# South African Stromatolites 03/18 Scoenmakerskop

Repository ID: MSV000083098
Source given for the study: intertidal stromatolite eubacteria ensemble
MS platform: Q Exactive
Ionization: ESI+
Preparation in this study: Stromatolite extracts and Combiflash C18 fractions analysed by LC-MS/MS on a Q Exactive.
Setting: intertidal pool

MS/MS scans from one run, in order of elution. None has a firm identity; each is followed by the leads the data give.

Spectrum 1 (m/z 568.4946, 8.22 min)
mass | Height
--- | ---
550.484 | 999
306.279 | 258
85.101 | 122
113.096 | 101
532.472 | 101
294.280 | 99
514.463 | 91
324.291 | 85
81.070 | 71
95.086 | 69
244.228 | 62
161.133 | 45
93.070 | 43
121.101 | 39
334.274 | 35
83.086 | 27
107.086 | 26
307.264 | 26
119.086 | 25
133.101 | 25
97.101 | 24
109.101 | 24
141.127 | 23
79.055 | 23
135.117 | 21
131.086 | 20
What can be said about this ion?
Likely the lipid Cer 34:2;O4 (C34H65NO5, [M+H]+).
Peak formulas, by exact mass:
- 550.484: C34H64NO4+ (loss of H2O)
- 532.472: C34H62NO3+ (loss of 2 H2O)
- 514.463: C34H60NO2+ (loss of 3 H2O)
- 324.291: C20H38NO2+
- 306.279: C20H36NO+
- 294.280: C19H36NO+
- 244.228: C14H30NO2+
- 161.133: C12H17+
- 113.096: C7H13O+
- 95.086: C7H11+
- 93.070: C7H9+
- 85.101: C6H13+
- 81.070: C6H9+

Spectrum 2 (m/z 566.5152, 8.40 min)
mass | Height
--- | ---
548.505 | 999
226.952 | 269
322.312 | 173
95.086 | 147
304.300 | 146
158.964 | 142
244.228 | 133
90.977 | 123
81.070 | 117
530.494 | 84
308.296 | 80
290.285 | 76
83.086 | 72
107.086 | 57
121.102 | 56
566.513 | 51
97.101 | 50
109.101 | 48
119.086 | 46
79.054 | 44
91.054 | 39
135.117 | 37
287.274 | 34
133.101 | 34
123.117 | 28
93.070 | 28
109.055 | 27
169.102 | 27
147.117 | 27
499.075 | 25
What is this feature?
Likely the lipid Cer 35:2;O3 (C35H67NO4, [M+H]+).
Peak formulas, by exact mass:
- 566.513: C35H68NO4+ precursor
- 548.505: C35H66NO3+ (loss of H2O)
- 530.494: C35H64NO2+ (loss of 2 H2O)
- 322.312: C21H40NO+
- 308.296: C20H38NO+
- 304.300: C21H38N+
- 290.285: C20H36N+
- 244.228: C14H30NO2+
- 121.102: C9H13+
- 119.086: C9H11+
- 109.101: C8H13+
- 107.086: C8H11+
- 97.101: C7H13+
- 95.086: C7H11+
- 83.086: C6H11+
- 81.070: C6H9+
- 79.054: C6H7+

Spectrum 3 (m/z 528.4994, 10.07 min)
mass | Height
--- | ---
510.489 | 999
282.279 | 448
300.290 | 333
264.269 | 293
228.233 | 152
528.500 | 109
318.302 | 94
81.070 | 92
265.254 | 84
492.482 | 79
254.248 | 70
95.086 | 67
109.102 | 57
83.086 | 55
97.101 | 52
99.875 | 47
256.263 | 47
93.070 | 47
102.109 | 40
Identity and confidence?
A weak lead: Cer 32:0;O3, C32H65NO4, [M+H]+.
Peak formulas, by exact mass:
- 528.500: C32H66NO4+ precursor
- 510.489: C32H64NO3+ (loss of H2O)
- 318.302: C18H40NO3+
- 300.290: C18H38NO2+
- 282.279: C18H36NO+
- 265.254: C18H33O+
- 264.269: C18H34N+
- 256.263: C16H34NO+
- 254.248: C16H32NO+
- 228.233: C14H30NO+
- 109.102: C8H13+
- 97.101: C7H13+
- 95.086: C7H11+
- 93.070: C7H9+
- 83.086: C6H11+
- 81.070: C6H9+

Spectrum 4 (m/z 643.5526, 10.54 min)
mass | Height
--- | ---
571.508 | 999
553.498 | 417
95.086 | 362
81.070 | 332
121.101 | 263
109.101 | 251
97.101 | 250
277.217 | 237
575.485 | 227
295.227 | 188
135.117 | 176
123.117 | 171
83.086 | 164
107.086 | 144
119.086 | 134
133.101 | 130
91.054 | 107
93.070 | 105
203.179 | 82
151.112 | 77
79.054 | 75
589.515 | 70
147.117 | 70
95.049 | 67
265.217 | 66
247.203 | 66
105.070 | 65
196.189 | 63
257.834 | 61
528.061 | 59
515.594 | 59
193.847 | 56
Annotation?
Candidate ion formulas, none certain: C38H75O7+ (score 0.86, explains 95%). The first would be C38H74O7 as [M+H]+. Under C38H75O7+: peaks explained: 571.508 C38H67O3+, 553.498 C38H65O2+, 295.227 C18H31O3+, 277.217 C18H29O2+, 265.217 C17H29O2+, 203.179 C15H23+, 151.112 C10H15O+, 147.117 C11H15+, 135.117 C10H15+, 133.101 C10H13+, 123.117 C9H15+, 121.101 C9H13+, 119.086 C9H11+, 109.101 C8H13+, 107.086 C8H11+, 105.070 C8H9+, 97.101 C7H13+, 95.086 C7H11+, 95.049 C6H7O+, 93.070 C7H9+, 91.054 C7H7+, 83.086 C6H11+, 81.070 C6H9+, 79.054 C6H7+. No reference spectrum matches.

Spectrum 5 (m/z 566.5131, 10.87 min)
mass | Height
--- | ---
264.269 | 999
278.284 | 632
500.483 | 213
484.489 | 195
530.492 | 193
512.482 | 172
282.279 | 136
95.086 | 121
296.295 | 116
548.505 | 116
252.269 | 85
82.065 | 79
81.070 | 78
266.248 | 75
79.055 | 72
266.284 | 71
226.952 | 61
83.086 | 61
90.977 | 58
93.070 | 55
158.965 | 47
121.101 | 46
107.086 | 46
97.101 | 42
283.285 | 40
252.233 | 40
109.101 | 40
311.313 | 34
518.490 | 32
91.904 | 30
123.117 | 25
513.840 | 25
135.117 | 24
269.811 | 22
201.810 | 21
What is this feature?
Likely the lipid Cer 35:2;O3 (C35H67NO4, [M+H]+).
Peak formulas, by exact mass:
- 548.505: C35H66NO3+ (loss of H2O)
- 530.492: C35H64NO2+ (loss of 2 H2O)
- 512.482: C35H62NO+ (loss of 3 H2O)
- 500.483: C34H62NO+ (loss of CH6O3)
- 484.489: C34H62N+ (loss of CH6O4)
- 296.295: C19H38NO+
- 282.279: C18H36NO+
- 278.284: C19H36N+
- 266.284: C18H36N+
- 266.248: C17H32NO+
- 264.269: C18H34N+
- 252.269: C17H34N+
- 121.101: C9H13+
- 107.086: C8H11+
- 97.101: C7H13+
- 95.086: C7H11+
- 93.070: C7H9+
- 83.086: C6H11+
- 82.065: C5H8N+
- 81.070: C6H9+
- 79.055: C6H7+

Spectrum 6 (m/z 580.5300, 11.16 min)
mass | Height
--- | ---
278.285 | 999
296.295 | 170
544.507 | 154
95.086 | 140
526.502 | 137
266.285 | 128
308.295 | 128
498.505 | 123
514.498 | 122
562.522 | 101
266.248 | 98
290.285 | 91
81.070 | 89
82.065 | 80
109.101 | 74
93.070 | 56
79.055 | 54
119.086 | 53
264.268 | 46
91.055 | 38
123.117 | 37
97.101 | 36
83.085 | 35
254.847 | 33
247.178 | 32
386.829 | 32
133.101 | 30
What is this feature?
Likely formula C36H69NO4 ([M+H]+, ion C36H70NO4+).
Peak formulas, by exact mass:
- 562.522: C36H68NO3+ (loss of H2O)
- 544.507: C36H66NO2+ (loss of 2 H2O)
- 514.498: C35H64NO+ (loss of CH6O3)
- 498.505: C35H64N+ (loss of CH6O4)
- 308.295: C20H38NO+
- 296.295: C19H38NO+
- 290.285: C20H36N+
- 278.285: C19H36N+
- 266.285: C18H36N+
- 266.248: C17H32NO+
- 119.086: C9H11+
- 109.101: C8H13+
- 95.086: C7H11+
- 93.070: C7H9+
- 82.065: C5H8N+
- 81.070: C6H9+
- 79.055: C6H7+

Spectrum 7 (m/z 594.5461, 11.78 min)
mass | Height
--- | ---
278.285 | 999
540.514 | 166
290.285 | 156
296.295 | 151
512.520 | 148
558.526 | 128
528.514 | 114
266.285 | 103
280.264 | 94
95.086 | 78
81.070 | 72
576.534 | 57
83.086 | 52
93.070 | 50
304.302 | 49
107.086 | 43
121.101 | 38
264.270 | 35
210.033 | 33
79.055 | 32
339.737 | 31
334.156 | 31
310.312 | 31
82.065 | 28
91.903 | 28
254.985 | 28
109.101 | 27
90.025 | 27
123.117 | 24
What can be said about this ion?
A weak lead: Cer 37:2;O3, C37H71NO4, [M+H]+.
Peak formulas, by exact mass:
- 576.534: C37H70NO3+ (loss of H2O)
- 558.526: C37H68NO2+ (loss of 2 H2O)
- 540.514: C37H66NO+ (loss of 3 H2O)
- 528.514: C36H66NO+ (loss of CH6O3)
- 512.520: C36H66N+ (loss of CH6O4)
- 296.295: C19H38NO+
- 290.285: C20H36N+
- 280.264: C18H34NO+
- 278.285: C19H36N+
- 266.285: C18H36N+
- 107.086: C8H11+
- 95.086: C7H11+
- 93.070: C7H9+
- 83.086: C6H11+
- 81.070: C6H9+

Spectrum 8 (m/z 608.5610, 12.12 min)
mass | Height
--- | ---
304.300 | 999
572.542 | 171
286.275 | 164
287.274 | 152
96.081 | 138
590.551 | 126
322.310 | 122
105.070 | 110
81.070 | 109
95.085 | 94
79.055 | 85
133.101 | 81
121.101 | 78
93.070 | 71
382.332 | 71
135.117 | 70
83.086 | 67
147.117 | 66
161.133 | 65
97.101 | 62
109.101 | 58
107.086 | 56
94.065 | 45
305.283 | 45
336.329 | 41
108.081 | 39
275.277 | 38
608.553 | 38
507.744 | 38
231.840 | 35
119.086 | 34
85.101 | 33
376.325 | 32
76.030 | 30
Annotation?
Likely the lipid Cer 38:2;O3 (C38H73NO4, [M+H]+).
Peak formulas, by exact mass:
- 590.551: C38H72NO3+ (loss of H2O)
- 572.542: C38H70NO2+ (loss of 2 H2O)
- 382.332: C23H44NO3+
- 322.310: C21H40NO+
- 305.283: C21H37O+
- 304.300: C21H38N+
- 287.274: C21H35+
- 286.275: C17H36NO2+
- 161.133: C12H17+
- 147.117: C11H15+
- 135.117: C10H15+
- 133.101: C10H13+
- 121.101: C9H13+
- 109.101: C8H13+
- 107.086: C8H11+
- 105.070: C8H9+
- 97.101: C7H13+
- 96.081: C6H10N+
- 95.085: C7H11+
- 94.065: C6H8N+
- 93.070: C7H9+
- 83.086: C6H11+
- 81.070: C6H9+
- 79.055: C6H7+

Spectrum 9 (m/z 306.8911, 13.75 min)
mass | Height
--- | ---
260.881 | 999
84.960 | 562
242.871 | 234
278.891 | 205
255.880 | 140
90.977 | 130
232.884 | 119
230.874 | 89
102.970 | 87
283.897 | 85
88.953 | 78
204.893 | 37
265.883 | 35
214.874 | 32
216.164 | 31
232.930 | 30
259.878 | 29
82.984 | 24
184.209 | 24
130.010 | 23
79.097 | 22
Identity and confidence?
Reads as inorganic or metal-containing ion.

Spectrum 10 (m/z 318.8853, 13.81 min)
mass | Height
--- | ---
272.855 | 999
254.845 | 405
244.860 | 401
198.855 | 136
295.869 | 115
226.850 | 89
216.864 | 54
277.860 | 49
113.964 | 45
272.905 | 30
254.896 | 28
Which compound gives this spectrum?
Reads as inorganic or metal-containing ion.
